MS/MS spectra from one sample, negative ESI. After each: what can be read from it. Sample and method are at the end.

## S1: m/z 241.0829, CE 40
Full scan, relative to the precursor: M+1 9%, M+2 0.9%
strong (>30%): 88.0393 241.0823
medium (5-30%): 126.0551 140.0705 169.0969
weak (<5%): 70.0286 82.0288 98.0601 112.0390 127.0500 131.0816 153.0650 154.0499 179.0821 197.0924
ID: Best ion formula, uncertain: C10H13N2O5-. Confidence 0.73. tR 112 s.
Fragment ions: m/z 70.0286 C3H4NO-; m/z 82.0288 C4H4NO-; m/z 88.0393 C3H6NO2-; m/z 98.0601 C5H8NO-; m/z 112.0390 C5H6NO2-; m/z 126.0551 C6H8NO2-; m/z 127.0500 C5H7N2O2-; m/z 140.0705 C7H10NO2-; m/z 169.0969 C8H13N2O2-; m/z 179.0821 C9H11N2O2-; m/z 197.0924 C9H13N2O3-; m/z 241.0823 precursor

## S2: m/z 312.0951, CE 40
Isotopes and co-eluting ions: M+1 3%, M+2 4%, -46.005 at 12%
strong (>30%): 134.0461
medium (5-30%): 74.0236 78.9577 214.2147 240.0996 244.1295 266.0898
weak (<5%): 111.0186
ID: Best ion formula, uncertain: C11H14N5O6-. Confidence 0.69. tR 113 s.
Fragment ions: m/z 74.0236 C2H4NO2-; m/z 111.0186 C4H3N2O2-; m/z 134.0461 C5H4N5-

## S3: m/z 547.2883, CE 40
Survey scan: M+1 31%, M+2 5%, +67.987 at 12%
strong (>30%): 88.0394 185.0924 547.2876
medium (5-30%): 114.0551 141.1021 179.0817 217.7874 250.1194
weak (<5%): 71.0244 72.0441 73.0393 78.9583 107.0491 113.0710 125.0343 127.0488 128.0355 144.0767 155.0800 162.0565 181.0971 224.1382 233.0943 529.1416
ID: Low-mass fragments fit 114.0551 C5H8NO2-, 88.0394 C3H6NO2-, 71.0244 C2H3N2O-. tR 113 s.

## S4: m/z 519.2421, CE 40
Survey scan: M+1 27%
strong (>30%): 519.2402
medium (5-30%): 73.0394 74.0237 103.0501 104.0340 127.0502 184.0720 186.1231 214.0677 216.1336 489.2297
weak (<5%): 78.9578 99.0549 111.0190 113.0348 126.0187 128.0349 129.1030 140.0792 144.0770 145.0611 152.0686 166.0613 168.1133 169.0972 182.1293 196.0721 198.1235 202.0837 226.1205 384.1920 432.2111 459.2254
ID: Neutral losses: CH2O to 489.2297. Low-mass fragments fit 129.1030 C6H13N2O-, 126.0187 C5H4NO3-, 104.0340 C3H6NO3-, 74.0237 C2H4NO2-, 73.0394 C2H5N2O-. Commonly read as 74.0237 (glycinate), though other structures fit. tR 113 s.

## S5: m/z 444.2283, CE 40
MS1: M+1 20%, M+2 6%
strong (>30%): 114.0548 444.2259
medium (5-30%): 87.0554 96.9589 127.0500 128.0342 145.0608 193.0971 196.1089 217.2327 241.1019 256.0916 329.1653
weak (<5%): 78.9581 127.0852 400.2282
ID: Candidate ion formulas, none certain: C19H34N5O5S- (score 0.14, explains 87%). Low-mass fragments fit 128.0342 C5H6NO3-, 114.0548 C5H8NO2-, 87.0554 C3H7N2O-. tR 113 s.

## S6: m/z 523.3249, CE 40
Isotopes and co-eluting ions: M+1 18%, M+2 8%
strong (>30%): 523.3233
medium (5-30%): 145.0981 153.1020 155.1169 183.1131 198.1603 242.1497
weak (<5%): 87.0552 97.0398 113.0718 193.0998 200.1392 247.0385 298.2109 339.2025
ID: Candidate ion formulas, none certain: C25H43N6O6- (score 0.13, explains 100%). Low-mass fragments fit 113.0718 C5H9N2O-, 97.0398 C4H5N2O-, 87.0552 C3H7N2O-. tR 113 s.

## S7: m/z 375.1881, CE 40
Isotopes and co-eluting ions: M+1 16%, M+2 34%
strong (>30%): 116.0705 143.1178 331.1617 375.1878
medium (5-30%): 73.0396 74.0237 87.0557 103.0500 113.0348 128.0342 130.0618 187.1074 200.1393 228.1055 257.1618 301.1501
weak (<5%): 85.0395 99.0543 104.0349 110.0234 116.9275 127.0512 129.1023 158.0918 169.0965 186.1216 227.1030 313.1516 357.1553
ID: Candidate ion formulas, none certain: C15H27N4O7- (score 0.14, explains 100%). Low-mass fragments fit 128.0342 C5H6NO3-, 116.0705 C5H10NO2-, 87.0557 C3H7N2O-, 74.0237 C2H4NO2-, 73.0396 C2H5N2O-. tR 114 s.

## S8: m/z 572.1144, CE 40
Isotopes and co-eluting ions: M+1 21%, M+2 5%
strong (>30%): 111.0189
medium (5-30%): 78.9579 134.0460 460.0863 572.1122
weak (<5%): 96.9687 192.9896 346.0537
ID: Tentatively Uridylyladenosine, Nc1ncnc2c1ncn2C1OC(COP(=O)(O)OC2C(CO)OC(n3ccc(=O)[nH]c3=O)C2O)C(O)C1O or a related isomer (C19H24N7O12P, [M-H]-). Confidence 0.52. tR 115 s.
Chance of each structure for C19H24N7O12P [M-H]-: Nc1ncnc2c1ncn2C1OC(CO)C(OP(=O)(O)OCC2OC(n3ccc(=O)[nH]c3=O)C(O)C2O)C1O, p=0.18; Uridylyladenosine, Nc1ncnc2c1ncn2C1OC(COP(=O)(O)OC2C(CO)OC(n3ccc(=O)[nH]c3=O)C2O)C(O)C1O, p=0.16; Nc1ncnc2c1ncn2C1OC(COP(=O)(O)OC2C(O)C(CO)OC2n2ccc(O)nc2=O)C(O)C1O, p=0.08; not listed, p=0.58
Fragment ions: m/z 78.9579 O3P-; m/z 96.9687 H2O4P-; m/z 111.0189 C4H3N2O2-; m/z 572.1122 precursor

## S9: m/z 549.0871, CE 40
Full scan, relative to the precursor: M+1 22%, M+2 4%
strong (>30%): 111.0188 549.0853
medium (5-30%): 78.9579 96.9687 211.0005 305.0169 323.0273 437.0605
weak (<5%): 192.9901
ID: [M-H]- of C18H23N4O14P; best candidate, uncertain: Uridylyl-(3',5')-uridine, O=c1ccn(C2OC(COP(=O)(O)OC3C(CO)OC(n4ccc(=O)[nH]c4=O)C3O)C(O)C2O)c(=O)[nH]1. Likely class: Pyrimidine nucleotides. Confidence 0.62. tR 115 s.
Chance of each structure for C18H23N4O14P [M-H]-: Uridylyl-(3',5')-uridine, O=c1ccn(C2OC(COP(=O)(O)OC3C(CO)OC(n4ccc(=O)[nH]c4=O)C3O)C(O)C2O)c(=O)[nH]1, p=0.62; O=c1ccn(C2OC(COP(=O)(O)OC3C(O)C(CO)OC3n3ccc(=O)[nH]c3=O)C(O)C2O)c(=O)[nH]1, p=0.12; O=c1ccn(C2OC(COP(=O)(O)OCC3OC(n4ccc(=O)[nH]c4=O)C(O)C3O)C(O)C2O)c(=O)[nH]1, p=0.03; not listed, p=0.23
Fragment ions: m/z 78.9579 O3P-; m/z 96.9687 H2O4P-; m/z 111.0188 C4H3N2O2-; m/z 549.0853 precursor

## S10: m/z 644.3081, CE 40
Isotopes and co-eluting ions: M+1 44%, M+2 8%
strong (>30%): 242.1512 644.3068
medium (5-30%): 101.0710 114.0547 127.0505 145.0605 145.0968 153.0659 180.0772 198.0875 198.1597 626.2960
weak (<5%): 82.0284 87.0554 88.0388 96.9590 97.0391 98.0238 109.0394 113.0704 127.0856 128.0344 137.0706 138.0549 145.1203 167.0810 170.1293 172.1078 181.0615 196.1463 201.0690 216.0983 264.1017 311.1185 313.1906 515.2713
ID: Candidate ion formulas, none certain: C35H42N5O7- (score 0.13, explains 100%). Neutral losses: H2O to 626.2960. Low-mass fragments fit 128.0344 C5H6NO3-, 101.0710 C4H9N2O-, 98.0238 C4H4NO2-, 88.0388 C3H6NO2-, 87.0554 C3H7N2O-. tR 116 s.

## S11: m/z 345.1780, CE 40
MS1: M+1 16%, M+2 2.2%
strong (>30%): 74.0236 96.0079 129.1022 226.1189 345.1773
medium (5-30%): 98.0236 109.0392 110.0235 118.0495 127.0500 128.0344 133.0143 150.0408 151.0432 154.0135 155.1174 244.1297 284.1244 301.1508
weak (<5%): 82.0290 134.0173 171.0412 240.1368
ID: Candidate ion formulas, none certain: C14H25N4O6- (score 0.56, explains 93%). The first would be C14H26N4O6 as [M-H]-. Assuming C14H25N4O6-: fragments: 226.1189 C10H16N3O3-, 155.1174 C8H15N2O-, 154.0135 C6H4NO4-, 150.0408 C4H8NO5-, 129.1022 C6H13N2O-, 128.0344 C5H6NO3-, 127.0500 C5H7N2O2-, 118.0495 C4H8NO3-, 110.0235 C5H4NO2-, 109.0392 C5H5N2O-, 98.0236 C4H4NO2-, 96.0079 C4H2NO2-, 74.0236 C2H4NO2-. tR 117 s.

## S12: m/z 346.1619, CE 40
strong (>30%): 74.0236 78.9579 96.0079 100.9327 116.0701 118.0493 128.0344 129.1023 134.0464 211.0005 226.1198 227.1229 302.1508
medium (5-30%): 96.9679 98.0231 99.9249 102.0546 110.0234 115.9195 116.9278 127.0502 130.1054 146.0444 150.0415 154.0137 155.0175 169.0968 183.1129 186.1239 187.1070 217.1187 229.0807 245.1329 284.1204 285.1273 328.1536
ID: Low-mass fragments fit 154.0137 C6H4NO4-, 128.0344 C5H6NO3-, 118.0493 C4H8NO3-, 116.0701 C5H10NO2-, 102.0546 C4H8NO2-, 74.0236 C2H4NO2-. Commonly read as 74.0236 (glycinate), though other structures fit. The spectrum may be mixed. tR 117 s.

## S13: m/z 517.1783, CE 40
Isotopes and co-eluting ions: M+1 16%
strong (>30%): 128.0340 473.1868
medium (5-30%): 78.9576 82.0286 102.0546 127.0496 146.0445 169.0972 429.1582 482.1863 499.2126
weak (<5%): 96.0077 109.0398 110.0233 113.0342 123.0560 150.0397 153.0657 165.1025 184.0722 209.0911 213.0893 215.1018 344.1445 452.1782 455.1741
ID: Candidate ion formulas, none certain: C20H29N4O12- (score 0.27, explains 86%). Neutral losses: CO2 to 473.1868. Low-mass fragments fit 128.0340 C5H6NO3-, 102.0546 C4H8NO2-. tR 117 s.

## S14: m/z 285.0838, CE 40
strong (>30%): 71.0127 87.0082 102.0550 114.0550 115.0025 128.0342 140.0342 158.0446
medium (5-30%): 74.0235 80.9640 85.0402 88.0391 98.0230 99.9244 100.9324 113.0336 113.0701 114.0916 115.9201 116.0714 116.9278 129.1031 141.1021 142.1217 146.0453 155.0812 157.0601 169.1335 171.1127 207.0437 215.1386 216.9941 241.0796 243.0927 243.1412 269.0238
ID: Candidate ion formulas, none certain: C10H13N4O6- (score 0.26, explains 69%). Low-mass fragments fit 140.0342 C6H6NO3-, 129.1031 C6H13N2O-, 128.0342 C5H6NO3-, 116.0714 C5H10NO2-, 115.0025 C4H3O4-, 114.0550 C5H8NO2-, 113.0336 C4H5N2O2-, 102.0550 C4H8NO2-, 88.0391 C3H6NO2-, 87.0082 C3H3O3-, 85.0402 C3H5N2O-, 74.0235 C2H4NO2-, 71.0127 C3H3O2-. Commonly read as 74.0235 (glycinate), though other structures fit. tR 117 s.

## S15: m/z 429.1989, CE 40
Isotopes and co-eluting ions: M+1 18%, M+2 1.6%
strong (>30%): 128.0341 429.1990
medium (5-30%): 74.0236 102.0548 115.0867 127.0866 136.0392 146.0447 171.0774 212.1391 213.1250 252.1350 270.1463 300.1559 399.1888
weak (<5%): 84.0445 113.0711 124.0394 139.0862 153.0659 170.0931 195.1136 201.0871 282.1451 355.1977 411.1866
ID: Candidate ion formulas, none certain: C18H29N4O8- (score 0.26, explains 95%). Neutral losses: C5H7NO3 to 300.1559. Low-mass fragments fit 128.0341 C5H6NO3-, 115.0867 C5H11N2O-, 102.0548 C4H8NO2-, 74.0236 C2H4NO2-. tR 117 s.

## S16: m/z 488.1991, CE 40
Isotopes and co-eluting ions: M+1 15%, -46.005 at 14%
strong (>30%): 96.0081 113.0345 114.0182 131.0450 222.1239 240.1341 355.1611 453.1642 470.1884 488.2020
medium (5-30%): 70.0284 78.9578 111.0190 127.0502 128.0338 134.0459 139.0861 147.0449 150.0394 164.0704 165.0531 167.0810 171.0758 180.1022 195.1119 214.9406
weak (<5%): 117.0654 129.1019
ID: Candidate ion formulas, none certain: C24H30N3O8- (score 0.17, explains 92%). Low-mass fragments fit 114.0182 C4H4NO3-, 96.0081 C4H2NO2-, 70.0284 C3H4NO-. tR 118 s.
